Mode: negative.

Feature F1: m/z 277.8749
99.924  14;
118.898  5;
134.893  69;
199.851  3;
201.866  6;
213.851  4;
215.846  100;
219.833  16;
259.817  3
Reads as inorganic or metal-containing ion. tR 14.6 min. Energy setting: 40.

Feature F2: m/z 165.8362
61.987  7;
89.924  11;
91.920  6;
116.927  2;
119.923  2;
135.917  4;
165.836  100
Reads as inorganic or metal-containing ion. tR 14.6 min. Energy setting: 40.

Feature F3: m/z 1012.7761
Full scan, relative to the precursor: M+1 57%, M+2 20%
78.957  38;
87.964  3;
152.995  6 = C3H6O5P-;
283.243  13 = C21H31-;
327.233  46 = C22H31O2-;
444.903  4;
702.548  8 = C46H72NO4-;
1012.776  100 = C61H107NO8P- precursor
Ion C61H107NO8P-, likely [M-H]- of C61H108NO8P; structure open. tR 14.8 min. Energy setting: 40.
Structure candidates for C61H108NO8P [M-H]-, most likely first: 0.09 CCC=CCC=CCC=CCC=CCC=CCC=CCCC(=O)OC(COC=CCCCCCCCCCCCCCC)COP(=O)(O)OCCNC(=O)CCCCCCCCCCCCCCCCC; 0.09 CCC=CCC=CCC=CCC=CCC=CCC=CCCC(=O)OC(COC=CCCCCCCCCCCCCCCCC)COP(=O)(O)OCCNC(=O)CCCCCCCCCCCCCCC; 0.07 CCC=CCC=CCC=CCC=CCC=CCC=CCCC(=O)OC(COC=CCCCCCCCCCCCCCCCCCCCC)COP(=O)(O)OCCNC(=O)CCCCCCCCCCC; 0.05 CCC=CCC=CCC=CCC=CCC=CCC=CCCC(=O)OC(COC=CCCCCCCCCCCCCCCCCCC)COP(=O)(O)OCCNC(=O)CCCCCCCCCCCCC; 0.04 CCC=CCC=CCC=CCC=CCC=CCC=CCCC(=O)OC(COC=CCCCCCCCCCCCCCCCCCCCCCC)COP(=O)(O)OCCNC(=O)CCCCCCCCC; 0.66 not listed

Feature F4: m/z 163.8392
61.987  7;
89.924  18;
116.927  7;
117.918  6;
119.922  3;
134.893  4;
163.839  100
Reads as inorganic or metal-containing ion. tR 14.6 min. Energy setting: 40.

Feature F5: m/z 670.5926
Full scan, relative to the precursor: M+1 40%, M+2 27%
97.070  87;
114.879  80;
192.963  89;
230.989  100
Tentative composition C41H81ClNO3-. Another ion of the same compound would help confirm this. Much of the strong signal is not assigned to this ion. tR 14.6 min. Energy setting: 40.

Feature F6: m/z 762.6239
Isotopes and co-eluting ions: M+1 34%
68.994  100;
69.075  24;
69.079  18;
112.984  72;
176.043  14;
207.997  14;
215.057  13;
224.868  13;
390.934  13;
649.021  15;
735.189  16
Tentative composition C44H85NNaO7-. Another ion of the same compound would help confirm this. Much of the strong signal is not assigned to this ion. tR 14.9 min. Energy setting: 40.

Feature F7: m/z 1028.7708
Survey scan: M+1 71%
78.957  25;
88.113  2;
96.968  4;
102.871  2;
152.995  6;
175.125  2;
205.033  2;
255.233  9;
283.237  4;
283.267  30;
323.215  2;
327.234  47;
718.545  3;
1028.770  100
Ion C61H107NO9P-, likely [M-H]- of C61H108NO9P; structure open. tR 14.6 min. Energy setting: 40.

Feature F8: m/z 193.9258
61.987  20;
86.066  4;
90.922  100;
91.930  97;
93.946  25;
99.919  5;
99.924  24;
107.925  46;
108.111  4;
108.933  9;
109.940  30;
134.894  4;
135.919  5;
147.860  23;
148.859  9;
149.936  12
Reads as inorganic or metal-containing ion. tR 14.6 min. Energy setting: 40.

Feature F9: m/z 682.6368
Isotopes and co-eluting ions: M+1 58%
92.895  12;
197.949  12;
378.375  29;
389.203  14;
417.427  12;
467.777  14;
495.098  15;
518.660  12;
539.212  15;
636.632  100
The ion is C42H84NO5-. tR 14.8 min. Energy setting: 40.

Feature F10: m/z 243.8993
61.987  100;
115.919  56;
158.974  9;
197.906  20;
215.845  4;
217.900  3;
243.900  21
Reads as inorganic or metal-containing ion. This scan alone may not settle the call. tR 14.6 min. Energy setting: 40.

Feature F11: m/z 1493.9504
152.995  54 = C3H6O5P-;
277.217  30 = C18H29O2-;
279.233  79 = C18H31O2-;
327.233  5 = C22H31O2-;
413.211  14 = C28H29O3-;
415.227  29 = C28H31O3-;
431.222  4 = C28H31O4-;
433.236  9 = C21H38O7P-;
463.227  5 = C32H31O3-;
693.452  32;
695.467  17;
741.451  14;
743.468  30;
799.495  3;
829.447  4;
831.462  3;
879.458  4;
1493.951  100 = C85H139O17P2- precursor
Ion C85H139O17P2-, likely [M-H]- of C85H140O17P2; structure open. Class: Glycerophospholipids. tR 14.8 min. Energy setting: 40.

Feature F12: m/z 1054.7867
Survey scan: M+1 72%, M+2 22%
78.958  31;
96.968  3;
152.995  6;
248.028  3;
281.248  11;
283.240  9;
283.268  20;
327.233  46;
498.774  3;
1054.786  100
Ion C63H109NO9P-, likely [M-H]- of C63H110NO9P; structure open. tR 14.6 min. Energy setting: 40.

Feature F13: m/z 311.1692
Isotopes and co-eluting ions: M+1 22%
125.165  1;
128.994  2;
183.011  41 = C8H7O3S-;
197.027  5 = C9H9O3S-;
202.992  4;
216.009  3;
242.991  2;
250.995  2;
270.999  3;
290.986  3;
311.169  100 = C17H27O3S- precursor
Tentative composition C17H27O3S-. This spectrum alone may not be enough to confirm it. tR 14.9 min. Energy setting: 40.
Structure candidates for C17H28O3S [M-H]-, most likely first: 0.05 C11-LAS, CCCCCCC(CCCC)c1ccc(S(=O)(=O)O)cc1; 0.04 4-undecan-3-ylbenzenesulfonic acid, CCCCCCCCC(CC)c1ccc(S(=O)(=O)O)cc1; 0.03 4-undecan-2-ylbenzenesulfonic acid, CCCCCCCCCC(C)c1ccc(S(=O)(=O)O)cc1; 0.88 not listed

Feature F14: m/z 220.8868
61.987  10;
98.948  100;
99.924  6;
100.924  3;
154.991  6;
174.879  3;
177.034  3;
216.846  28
Reads as inorganic or metal-containing ion. tR 14.6 min. Energy setting: 40.

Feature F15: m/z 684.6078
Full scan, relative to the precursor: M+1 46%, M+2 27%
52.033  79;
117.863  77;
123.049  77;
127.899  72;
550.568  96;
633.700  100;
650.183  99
Tentative composition C42H83ClNO3-. Another ion of the same compound would help confirm this. Much of the strong signal is not assigned to this ion. tR 14.8 min. Energy setting: 40.

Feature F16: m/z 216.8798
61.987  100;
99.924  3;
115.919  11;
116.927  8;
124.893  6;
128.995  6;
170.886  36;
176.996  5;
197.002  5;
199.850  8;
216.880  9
Reads as inorganic or metal-containing ion. tR 14.6 min. Energy setting: 40.

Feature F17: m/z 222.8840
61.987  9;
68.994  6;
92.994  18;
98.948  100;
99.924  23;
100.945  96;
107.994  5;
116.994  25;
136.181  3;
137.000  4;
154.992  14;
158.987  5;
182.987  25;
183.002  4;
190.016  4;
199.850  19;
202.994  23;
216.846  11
Reads as inorganic or metal-containing ion. The spectrum may be mixed. tR 14.8 min. Energy setting: 40.

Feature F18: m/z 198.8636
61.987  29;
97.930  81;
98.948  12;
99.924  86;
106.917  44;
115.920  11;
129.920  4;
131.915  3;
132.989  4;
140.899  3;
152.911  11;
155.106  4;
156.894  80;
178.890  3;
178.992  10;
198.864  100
Reads as inorganic or metal-containing ion. tR 14.6 min. Energy setting: 40.

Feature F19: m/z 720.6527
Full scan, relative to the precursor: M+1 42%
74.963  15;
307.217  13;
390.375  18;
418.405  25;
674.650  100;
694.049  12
The ion is C45H86NO5-. This scan alone may not settle the call. tR 14.8 min. Energy setting: 40.

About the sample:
Organism or sample type: Mus musculus
Instrument: Thermo Q Exactive Plus Orbitrap
Study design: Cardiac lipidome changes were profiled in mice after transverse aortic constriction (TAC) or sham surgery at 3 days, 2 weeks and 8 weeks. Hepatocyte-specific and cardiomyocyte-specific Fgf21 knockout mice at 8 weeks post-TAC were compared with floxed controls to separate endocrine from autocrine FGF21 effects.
Sample: material: heart; time: 2 weeks post-surgery; treatment: sham surgery (control); genotype: Fgf21 floxed control (wild type); method: negative ion mode, reversed phase C18
Title: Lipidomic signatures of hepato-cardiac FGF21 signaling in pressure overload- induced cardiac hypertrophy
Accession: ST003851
